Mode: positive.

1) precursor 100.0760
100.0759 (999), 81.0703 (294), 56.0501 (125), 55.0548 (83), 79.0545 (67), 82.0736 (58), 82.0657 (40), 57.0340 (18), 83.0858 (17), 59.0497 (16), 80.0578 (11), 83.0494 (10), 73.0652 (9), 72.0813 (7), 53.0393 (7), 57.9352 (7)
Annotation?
Likely formula C5H9NO ([M+H]+, ion C5H10NO+). Elutes at 4.4 min.

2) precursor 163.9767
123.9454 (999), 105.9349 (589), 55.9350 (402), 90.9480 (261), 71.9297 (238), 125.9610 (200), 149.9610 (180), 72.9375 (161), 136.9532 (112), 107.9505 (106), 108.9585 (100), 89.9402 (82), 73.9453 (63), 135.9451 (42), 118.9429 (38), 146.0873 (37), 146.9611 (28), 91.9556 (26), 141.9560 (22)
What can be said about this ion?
Reads as inorganic or metal-containing ion. Elutes at 4.0 min.

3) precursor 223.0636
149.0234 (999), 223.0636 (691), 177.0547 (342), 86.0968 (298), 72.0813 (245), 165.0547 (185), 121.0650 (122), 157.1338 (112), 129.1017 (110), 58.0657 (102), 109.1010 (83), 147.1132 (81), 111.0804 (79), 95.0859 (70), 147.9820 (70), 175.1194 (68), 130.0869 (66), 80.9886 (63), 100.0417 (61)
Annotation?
Small ions: 121.0650 C8H9O+, 111.0804 C7H11O+, 95.0859 C7H11+, 58.0657 C3H8N+. Elutes at 4.1 min.

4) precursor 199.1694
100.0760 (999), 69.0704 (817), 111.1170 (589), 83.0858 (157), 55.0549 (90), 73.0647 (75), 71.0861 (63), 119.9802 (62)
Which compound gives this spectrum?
Likely formula C12H22O2 ([M+H]+, ion C12H23O2+). Elutes at 4.6 min.
Peak assignments: 55.0549 C4H7+; 69.0704 C5H9+; 71.0861 C5H11+; 73.0647 C4H9O+; 83.0858 C6H11+; 111.1170 C8H15+
Ranked candidates for C12H22O2 [M+H]+: 1-Octen-3-yl butyrate, C=CC(CCCCC)OC(=O)CCC (0.08); [(E)-oct-3-enyl] butanoate, CCCCC=CCCOC(=O)CCC (0.07); [(Z)-oct-5-enyl] 2-methylpropanoate, CCC=CCCCCOC(=O)C(C)C (0.05); none of these (0.80)

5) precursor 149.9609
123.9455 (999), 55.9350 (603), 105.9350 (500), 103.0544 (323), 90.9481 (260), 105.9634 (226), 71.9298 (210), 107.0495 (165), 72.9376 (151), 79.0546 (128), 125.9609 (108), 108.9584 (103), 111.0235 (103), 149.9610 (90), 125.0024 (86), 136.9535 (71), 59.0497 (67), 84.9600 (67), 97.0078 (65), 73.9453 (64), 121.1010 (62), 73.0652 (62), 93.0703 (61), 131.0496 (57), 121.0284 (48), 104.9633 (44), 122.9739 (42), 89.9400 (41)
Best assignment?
Reads as inorganic or metal-containing ion. Elutes at 3.9 min.

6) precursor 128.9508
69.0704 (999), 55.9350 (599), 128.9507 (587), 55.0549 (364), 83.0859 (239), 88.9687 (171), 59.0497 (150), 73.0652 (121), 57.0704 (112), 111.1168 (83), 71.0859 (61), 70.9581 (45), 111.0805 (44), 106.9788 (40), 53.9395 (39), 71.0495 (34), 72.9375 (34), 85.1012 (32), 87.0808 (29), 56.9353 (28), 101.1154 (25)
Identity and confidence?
No confident match or formula. Elutes at 4.6 min.

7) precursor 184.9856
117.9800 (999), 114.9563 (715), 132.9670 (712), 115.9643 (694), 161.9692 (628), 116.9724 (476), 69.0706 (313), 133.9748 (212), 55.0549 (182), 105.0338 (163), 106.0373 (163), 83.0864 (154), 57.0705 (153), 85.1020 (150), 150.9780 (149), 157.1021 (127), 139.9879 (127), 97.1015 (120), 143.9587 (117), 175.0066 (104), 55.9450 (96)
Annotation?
Reads as inorganic or metal-containing ion. Elutes at 3.9 min.

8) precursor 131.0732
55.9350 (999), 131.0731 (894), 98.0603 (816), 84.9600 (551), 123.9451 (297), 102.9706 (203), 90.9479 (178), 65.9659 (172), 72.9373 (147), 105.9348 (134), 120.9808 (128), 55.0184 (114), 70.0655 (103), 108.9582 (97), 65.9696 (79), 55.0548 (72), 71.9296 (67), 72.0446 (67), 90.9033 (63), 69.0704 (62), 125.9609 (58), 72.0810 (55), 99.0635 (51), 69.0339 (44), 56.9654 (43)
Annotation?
Unknown. Elutes at 4.1 min.

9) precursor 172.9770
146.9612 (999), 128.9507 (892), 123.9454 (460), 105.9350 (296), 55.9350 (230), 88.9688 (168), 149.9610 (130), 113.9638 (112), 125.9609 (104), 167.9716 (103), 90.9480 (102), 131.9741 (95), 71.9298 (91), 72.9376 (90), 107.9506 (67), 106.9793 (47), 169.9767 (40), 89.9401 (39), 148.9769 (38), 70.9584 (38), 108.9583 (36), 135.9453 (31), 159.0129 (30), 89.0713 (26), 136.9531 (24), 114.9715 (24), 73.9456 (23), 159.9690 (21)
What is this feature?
Reads as inorganic or metal-containing ion. Elutes at 4.0 min.

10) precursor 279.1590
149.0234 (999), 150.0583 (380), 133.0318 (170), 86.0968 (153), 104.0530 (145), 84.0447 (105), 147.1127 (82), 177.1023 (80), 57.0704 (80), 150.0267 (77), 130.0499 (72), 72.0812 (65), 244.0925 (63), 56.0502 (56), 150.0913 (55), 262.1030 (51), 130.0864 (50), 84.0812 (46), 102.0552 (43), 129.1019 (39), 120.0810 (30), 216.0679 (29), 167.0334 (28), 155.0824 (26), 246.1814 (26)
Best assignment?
Small ions: 147.1127 C6H15N2O2+, 86.0968 C5H12N+, 84.0447 C4H6NO+, 72.0812 C4H10N+, 57.0704 C4H9+, 56.0502 C3H6N+. Often a marker: 86.0968 (leucine or isoleucine immonium); isomers are possible. Elutes at 4.5 min.

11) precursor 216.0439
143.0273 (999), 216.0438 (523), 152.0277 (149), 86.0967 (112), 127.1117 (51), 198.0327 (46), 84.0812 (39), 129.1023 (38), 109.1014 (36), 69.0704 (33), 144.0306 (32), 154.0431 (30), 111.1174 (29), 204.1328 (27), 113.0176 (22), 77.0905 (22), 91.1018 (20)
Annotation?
Best ion formula, uncertain: C7H10N3O3S+. Elutes at 4.3 min.
Peak assignments: 143.0273 C5H7N2OS+; 152.0277 C6H6N3S+; 198.0327 C7H8N3O2S+; 216.0438 C7H10N3O3S+ precursor

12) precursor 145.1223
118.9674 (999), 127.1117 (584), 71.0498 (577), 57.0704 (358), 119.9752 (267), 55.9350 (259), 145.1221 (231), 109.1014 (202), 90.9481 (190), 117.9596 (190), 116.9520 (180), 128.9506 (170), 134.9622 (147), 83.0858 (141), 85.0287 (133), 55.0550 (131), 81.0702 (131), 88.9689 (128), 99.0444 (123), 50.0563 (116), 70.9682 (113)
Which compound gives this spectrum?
Likely formula C8H16O2 ([M+H]+, ion C8H17O2+). Elutes at 4.3 min.

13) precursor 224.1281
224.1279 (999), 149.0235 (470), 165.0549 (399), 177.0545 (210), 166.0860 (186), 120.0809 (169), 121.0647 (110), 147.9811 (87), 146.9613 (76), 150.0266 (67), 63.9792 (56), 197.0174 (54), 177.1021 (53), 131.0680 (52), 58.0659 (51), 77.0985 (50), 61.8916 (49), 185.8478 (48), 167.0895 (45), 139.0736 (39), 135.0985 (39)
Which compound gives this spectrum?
Best ion formula, uncertain: C12H18NO3+. This spectrum alone may not be enough to confirm it. Elutes at 4.3 min.

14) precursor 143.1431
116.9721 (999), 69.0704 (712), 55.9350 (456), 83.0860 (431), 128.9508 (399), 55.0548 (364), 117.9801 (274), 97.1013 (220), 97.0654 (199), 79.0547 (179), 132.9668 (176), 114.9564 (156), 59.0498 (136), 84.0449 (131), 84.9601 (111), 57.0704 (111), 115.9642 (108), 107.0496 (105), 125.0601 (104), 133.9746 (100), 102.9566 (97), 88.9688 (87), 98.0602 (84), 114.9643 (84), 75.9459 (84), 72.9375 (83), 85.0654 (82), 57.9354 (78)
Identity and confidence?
Likely formula C9H18O ([M+H]+, ion C9H19O+). Some main peaks are unassigned, so the spectrum may be mixed. Elutes at 4.6 min.

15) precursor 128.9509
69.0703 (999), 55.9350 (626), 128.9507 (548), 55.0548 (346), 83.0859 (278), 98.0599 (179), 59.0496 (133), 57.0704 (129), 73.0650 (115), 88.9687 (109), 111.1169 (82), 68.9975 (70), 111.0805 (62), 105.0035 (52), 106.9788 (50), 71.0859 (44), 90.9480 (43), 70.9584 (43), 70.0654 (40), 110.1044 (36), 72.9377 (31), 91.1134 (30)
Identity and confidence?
No confident match or formula. Elutes at 4.1 min.

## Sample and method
Organism: Pavona decussata
Mass spectrometer: ThermoTM Q-ExactiveTM mass spectrometer
Preparation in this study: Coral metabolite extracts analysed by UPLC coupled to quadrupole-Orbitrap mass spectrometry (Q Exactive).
Sample metadata: material: coral
Project: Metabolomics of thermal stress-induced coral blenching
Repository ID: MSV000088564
